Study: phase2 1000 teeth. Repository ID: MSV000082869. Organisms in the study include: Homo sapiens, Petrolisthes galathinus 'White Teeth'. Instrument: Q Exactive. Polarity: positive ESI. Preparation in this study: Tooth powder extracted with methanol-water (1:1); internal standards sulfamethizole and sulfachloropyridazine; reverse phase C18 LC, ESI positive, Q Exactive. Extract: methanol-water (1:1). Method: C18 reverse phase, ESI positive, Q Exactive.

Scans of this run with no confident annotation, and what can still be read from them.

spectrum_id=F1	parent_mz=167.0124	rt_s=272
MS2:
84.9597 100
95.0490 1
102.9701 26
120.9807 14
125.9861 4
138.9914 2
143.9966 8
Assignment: Likely inorganic or metal-containing ion.

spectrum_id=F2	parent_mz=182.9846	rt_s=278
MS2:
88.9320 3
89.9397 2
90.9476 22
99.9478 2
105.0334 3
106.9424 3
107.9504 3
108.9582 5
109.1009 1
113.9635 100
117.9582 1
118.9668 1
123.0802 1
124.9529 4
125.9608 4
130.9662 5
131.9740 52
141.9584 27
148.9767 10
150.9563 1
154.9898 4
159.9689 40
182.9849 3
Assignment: Probably not a sample metabolite as such: iron adduct ion, FeC5H7N2O2+.

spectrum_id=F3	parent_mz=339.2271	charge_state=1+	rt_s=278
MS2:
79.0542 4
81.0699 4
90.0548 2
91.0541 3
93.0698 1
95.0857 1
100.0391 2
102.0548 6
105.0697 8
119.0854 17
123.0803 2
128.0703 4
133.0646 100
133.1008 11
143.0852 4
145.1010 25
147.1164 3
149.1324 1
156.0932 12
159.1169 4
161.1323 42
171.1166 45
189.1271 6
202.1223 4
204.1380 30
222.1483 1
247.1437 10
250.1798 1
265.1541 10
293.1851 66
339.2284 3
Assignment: Best ion formula, uncertain: C18H31N2O4+.
Assigned peaks: 79.0542 C6H7+ | 81.0699 C6H9+ | 102.0548 C4H8NO2+ | 105.0697 C8H9+ | 119.0854 C9H11+ | 128.0703 C6H10NO2+ | 133.0646 C9H9O+ | 133.1008 C10H13+ | 145.1010 C11H13+ | 156.0932 C12H12+• | 161.1323 C12H17+ | 171.1166 C13H15+ | 189.1271 C13H17O+ | 204.1380 C13H18NO+ | 265.1541 C14H21N2O3+ | 293.1851 C16H25N2O3+ | 339.2284 C18H31N2O4+ (precursor)

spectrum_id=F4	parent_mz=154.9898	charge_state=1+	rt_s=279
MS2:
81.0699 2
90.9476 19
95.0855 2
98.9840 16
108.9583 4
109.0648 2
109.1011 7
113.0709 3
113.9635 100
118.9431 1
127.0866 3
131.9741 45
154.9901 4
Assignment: Likely inorganic or metal-containing ion.

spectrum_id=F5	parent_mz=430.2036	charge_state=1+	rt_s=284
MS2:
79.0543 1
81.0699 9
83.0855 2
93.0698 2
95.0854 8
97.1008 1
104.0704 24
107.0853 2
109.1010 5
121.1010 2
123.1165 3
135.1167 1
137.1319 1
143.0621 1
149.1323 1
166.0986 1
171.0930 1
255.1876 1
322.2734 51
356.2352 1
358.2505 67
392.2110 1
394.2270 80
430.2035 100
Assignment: Mass differences fit HCl to 394.2270. Low-mass fragments fit 109.1010 C8H13+, 104.0704 C4H10NO2+, 95.0854 C7H11+, 81.0699 C6H9+.

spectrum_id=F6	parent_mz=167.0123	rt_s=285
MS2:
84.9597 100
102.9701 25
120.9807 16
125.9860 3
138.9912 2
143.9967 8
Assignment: Likely inorganic or metal-containing ion.

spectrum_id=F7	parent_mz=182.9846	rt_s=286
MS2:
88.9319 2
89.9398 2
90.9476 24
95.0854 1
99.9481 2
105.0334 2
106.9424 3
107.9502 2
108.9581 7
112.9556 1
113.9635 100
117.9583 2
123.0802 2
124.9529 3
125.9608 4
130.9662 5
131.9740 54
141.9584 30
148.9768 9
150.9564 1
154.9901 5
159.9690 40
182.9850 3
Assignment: Probably not a sample metabolite as such: iron adduct ion, FeC5H7N2O2+.

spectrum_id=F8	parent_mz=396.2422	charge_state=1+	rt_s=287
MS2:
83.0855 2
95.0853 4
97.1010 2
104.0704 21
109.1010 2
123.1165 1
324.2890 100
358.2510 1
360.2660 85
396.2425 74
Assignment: Mass differences fit HCl to 360.2660. Low-mass fragments fit 104.0704 C4H10NO2+.

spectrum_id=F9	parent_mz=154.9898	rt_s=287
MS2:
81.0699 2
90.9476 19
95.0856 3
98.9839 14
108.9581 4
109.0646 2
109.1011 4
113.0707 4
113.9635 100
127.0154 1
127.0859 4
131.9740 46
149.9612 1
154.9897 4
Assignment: Likely inorganic or metal-containing ion.

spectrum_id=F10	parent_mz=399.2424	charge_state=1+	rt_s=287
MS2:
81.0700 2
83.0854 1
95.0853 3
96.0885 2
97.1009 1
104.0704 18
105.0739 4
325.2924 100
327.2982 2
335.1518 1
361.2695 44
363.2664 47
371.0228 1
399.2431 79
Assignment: Mass differences fit HCl to 363.2664. Low-mass fragments fit 104.0704 C4H10NO2+.

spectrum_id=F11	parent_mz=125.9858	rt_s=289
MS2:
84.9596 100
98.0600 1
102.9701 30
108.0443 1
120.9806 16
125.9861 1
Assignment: Probably not a sample metabolite as such: calcium adduct ion, CaC3H4NO2+.

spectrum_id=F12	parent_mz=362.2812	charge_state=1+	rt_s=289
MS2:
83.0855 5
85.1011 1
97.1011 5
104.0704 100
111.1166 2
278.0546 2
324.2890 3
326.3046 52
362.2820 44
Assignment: Mass differences fit HCl to 326.3046. Low-mass fragments fit 104.0704 C4H10NO2+.

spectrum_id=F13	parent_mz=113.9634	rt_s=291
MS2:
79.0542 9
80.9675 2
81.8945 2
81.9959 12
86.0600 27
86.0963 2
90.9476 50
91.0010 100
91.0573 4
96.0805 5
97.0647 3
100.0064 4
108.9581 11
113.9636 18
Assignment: No confident match or formula.

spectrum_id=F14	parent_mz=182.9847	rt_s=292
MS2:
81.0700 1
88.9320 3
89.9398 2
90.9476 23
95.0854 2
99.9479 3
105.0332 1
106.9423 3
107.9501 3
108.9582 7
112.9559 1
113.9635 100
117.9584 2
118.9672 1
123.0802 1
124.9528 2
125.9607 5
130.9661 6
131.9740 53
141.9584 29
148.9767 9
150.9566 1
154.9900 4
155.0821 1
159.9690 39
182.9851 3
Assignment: Probably not a sample metabolite as such: iron adduct ion, FeC5H7N2O2+.

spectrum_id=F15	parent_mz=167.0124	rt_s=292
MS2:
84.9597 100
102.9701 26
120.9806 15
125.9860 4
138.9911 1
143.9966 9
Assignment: Likely inorganic or metal-containing ion.

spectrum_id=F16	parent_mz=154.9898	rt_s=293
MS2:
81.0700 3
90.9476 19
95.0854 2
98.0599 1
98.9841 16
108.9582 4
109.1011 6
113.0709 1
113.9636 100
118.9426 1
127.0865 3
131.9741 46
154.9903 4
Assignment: Likely inorganic or metal-containing ion.
